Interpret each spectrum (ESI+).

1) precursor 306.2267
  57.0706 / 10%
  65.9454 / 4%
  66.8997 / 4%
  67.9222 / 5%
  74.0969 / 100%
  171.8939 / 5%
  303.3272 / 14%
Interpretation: Low-mass fragments fit 74.0969 C4H12N+. Formula candidates: C15H32NO5+ 0.37. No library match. Retention time: 133 s.

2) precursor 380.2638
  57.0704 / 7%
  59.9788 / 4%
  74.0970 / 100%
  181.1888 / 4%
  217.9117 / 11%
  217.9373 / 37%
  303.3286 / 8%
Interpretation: Tentative composition C18H38NO7+. (p = 0.68). Retention time: 167 s.
Fragment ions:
- 57.0704 = C4H9+
- 74.0970 = C4H12N+

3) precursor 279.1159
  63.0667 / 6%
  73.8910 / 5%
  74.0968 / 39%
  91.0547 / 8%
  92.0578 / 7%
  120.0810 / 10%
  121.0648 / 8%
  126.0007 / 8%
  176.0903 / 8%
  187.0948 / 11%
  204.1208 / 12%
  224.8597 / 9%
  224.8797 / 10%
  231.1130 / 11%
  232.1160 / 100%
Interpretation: Ion formula C14H19N2O2S+; adduct and structure open. This scan alone may not settle the call. Retention time: 175 s.

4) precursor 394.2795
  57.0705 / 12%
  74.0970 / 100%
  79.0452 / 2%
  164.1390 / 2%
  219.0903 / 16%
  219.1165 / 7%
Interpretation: Tentative composition C19H40NO7+. (p = 0.65). Retention time: 176 s.
Fragment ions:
- 57.0705 = C4H9+
- 74.0970 = C4H12N+

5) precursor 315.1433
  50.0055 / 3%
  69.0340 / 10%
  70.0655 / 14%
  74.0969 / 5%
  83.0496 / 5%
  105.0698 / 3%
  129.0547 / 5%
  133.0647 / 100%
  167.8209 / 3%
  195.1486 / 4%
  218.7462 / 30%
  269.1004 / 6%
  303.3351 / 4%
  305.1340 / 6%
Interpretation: Low-mass fragments fit 74.0969 C4H12N+, 70.0655 C4H8N+. No confident formula. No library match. Retention time: 179 s.

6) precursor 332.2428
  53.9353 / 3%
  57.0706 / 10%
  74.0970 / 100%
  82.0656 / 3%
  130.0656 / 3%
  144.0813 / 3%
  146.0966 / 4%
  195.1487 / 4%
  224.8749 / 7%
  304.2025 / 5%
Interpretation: Tentative composition C17H34NO5+. (p = 0.67). Retention time: 181 s.
Fragment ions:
- 57.0706 = C4H9+
- 74.0970 = C4H12N+

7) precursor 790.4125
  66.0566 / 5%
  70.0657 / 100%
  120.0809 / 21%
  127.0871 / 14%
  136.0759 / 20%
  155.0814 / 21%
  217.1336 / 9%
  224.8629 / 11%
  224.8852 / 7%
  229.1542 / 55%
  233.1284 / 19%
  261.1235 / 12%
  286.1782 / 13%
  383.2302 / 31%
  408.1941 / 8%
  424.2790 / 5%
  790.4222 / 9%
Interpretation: Tentatively CCC(C)C(NC(=O)C1CCCN1C(=O)CNC(=O)C1CCCN1C(=O)C(Cc1ccccc1)NC(=O)C1CCCN1C(=O)C(N)Cc1ccc(O)cc1)C(=O)O or a related isomer (C41H55N7O9, [M+H]+). (p = 0.69). Retention time: 195 s.
Fragment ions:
- 70.0657 = C4H8N+
- 120.0809 = C8H10N+
- 127.0871 = C6H11N2O+
- 136.0759 = C8H10NO+
- 155.0814 = C7H11N2O2+
- 217.1336 = C13H17N2O+
- 229.1542 = C11H21N2O3+
- 233.1284 = C13H17N2O2+
- 261.1235 = C14H17N2O3+
- 286.1782 = C14H20N7+
- 383.2302 = C20H33NO6+•
- 408.1941 = C24H22N7+
- 790.4222 = precursor
Candidates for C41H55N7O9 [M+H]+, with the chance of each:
- CCC(C)C(NC(=O)C1CCCN1C(=O)CNC(=O)C1CCCN1C(=O)C(Cc1ccccc1)NC(=O)C1CCCN1C(=O)C(N)Cc1ccc(O)cc1)C(=O)O: 0.69
- CC(C)CC(NC(=O)C1CCCN1C(=O)CNC(=O)C1CCCN1C(=O)C(Cc1ccccc1)NC(=O)C1CCCN1C(=O)C(N)Cc1ccc(O)cc1)C(=O)O (in silico): 0.03
- none of these: 0.28

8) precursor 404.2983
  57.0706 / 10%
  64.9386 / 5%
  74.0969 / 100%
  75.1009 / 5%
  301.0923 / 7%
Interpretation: Low-mass fragments fit 74.0969 C4H12N+. Formula candidates: C25H42NOS+ 0.48. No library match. Retention time: 197 s.

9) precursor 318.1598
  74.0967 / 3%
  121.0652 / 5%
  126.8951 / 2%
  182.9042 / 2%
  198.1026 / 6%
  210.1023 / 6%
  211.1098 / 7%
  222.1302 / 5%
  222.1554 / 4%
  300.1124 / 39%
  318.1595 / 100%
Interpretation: Low-mass fragments fit 121.0652 C8H9O+, 74.0967 C4H12N+. No confident formula. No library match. Retention time: 211 s.

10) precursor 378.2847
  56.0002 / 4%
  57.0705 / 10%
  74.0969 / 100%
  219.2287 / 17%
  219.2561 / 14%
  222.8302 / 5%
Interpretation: Low-mass fragments fit 74.0969 C4H12N+. Formula candidates: C19H40NO6+ 0.44. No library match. Retention time: 223 s.

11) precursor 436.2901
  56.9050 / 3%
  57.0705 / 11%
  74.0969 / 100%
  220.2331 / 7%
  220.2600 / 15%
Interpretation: Low-mass fragments fit 74.0969 C4H12N+. Formula candidates: C21H42NO8+ 0.22. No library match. Retention time: 234 s.

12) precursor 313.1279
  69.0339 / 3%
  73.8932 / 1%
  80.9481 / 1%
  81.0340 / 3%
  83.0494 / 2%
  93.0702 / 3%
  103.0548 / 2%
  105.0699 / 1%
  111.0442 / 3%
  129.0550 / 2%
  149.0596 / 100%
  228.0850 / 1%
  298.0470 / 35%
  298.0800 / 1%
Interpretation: Tentative composition C15H21O7+. (p = 0.73). Retention time: 234 s.
Fragment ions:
- 149.0596 = C9H9O2+

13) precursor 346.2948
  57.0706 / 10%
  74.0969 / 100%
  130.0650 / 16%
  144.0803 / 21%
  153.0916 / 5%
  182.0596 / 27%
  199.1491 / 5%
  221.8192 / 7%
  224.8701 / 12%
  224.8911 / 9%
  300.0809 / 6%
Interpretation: Tentative composition C19H40NO4+. (p = 0.72). Retention time: 241 s.
Fragment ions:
- 57.0706 = C4H9+
- 74.0969 = C4H12N+
- 153.0916 = C9H13O2+

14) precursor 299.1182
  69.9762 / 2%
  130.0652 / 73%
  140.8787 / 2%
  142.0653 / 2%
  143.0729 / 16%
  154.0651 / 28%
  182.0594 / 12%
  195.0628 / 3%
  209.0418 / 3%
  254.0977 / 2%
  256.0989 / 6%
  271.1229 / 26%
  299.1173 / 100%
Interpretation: Tentative composition C20H15N2O+. (p = 0.75). Retention time: 244 s.
Fragment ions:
- 130.0652 = C9H8N+
- 143.0729 = C10H9N+•
- 154.0651 = C11H8N+
- 182.0594 = C12H8NO+
- 271.1229 = C19H15N2+
- 299.1173 = precursor

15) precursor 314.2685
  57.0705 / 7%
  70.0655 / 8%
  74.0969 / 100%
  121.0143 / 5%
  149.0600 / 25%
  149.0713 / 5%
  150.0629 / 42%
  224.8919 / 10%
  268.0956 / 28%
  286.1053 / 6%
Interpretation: Ion C18H36NO3+, likely [M+H]+ of C18H35NO3; structure open. Retention time: 244 s.

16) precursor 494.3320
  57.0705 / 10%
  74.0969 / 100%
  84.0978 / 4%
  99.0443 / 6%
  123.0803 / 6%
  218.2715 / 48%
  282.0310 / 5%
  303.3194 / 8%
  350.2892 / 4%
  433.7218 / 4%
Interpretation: Low-mass fragments fit 123.0803 C8H11O+, 99.0443 C5H7O2+. No confident formula. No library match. Retention time: 250 s.

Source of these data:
Organism: Bacillus subtilis
Mass spectrometer: Q Exactive HF
Preparation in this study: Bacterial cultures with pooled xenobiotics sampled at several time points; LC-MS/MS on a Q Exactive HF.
Method: Q Exactive HF
Time: time point 0
Data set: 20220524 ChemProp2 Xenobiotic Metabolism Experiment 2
